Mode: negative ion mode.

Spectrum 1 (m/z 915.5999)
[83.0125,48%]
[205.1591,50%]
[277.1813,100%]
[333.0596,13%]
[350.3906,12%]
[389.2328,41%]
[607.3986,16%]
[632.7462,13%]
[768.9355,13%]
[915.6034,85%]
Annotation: Tentatively CC(C)(C)c1cc(CCC(=O)OCC(CO)(COC(=O)CCc2cc(C(C)(C)C)c(O)c(C(C)(C)C)c2)COC(=O)CCc2cc(C(C)(C)C)c(O)c(C(C)(C)C)c2)cc(C(C)(C)C)c1O (C56H84O10, [M-H]-). CE 30.

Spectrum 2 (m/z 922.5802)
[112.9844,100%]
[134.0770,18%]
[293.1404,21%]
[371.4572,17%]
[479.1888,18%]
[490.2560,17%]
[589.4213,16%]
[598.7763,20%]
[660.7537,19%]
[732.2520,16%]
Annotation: Composition C48H86NNaO12P-; not identified further. This ion alone may not settle the call. CE 30.

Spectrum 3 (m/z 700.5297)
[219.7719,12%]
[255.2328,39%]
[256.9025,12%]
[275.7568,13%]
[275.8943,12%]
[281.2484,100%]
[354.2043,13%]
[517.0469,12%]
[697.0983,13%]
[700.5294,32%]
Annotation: Ion formula probably C39H75NO7P-. CE 30.

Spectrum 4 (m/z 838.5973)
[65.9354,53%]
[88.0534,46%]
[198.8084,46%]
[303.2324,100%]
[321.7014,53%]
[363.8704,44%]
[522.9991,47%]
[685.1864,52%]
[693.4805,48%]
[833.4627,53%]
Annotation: Ion formula probably C47H85NO9P-. Much of the strong signal is not assigned to this ion. CE 30.

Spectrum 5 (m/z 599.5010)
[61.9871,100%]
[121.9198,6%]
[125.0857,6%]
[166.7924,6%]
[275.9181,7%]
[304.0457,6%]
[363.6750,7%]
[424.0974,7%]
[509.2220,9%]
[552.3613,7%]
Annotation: Likely inorganic or metal-containing ion. Estimated probability 0.65. CE 30.

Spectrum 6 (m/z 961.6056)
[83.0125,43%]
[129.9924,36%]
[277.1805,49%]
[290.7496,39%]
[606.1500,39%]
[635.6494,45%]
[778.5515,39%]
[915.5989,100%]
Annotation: Ion formula probably C57H85O12-. CE 30.

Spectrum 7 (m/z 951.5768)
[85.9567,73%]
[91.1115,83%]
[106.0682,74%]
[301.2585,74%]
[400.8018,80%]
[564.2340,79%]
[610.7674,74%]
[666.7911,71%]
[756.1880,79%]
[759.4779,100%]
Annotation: Ion formula probably C56H84ClO10-. This ion alone may not settle the call. Much of the strong signal is not assigned to this ion. CE 30.

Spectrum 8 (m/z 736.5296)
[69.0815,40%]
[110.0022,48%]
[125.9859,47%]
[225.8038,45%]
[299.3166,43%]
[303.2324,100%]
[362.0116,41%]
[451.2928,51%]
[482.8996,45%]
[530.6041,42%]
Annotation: Ion formula probably C42H75NO7P-. CE 30.
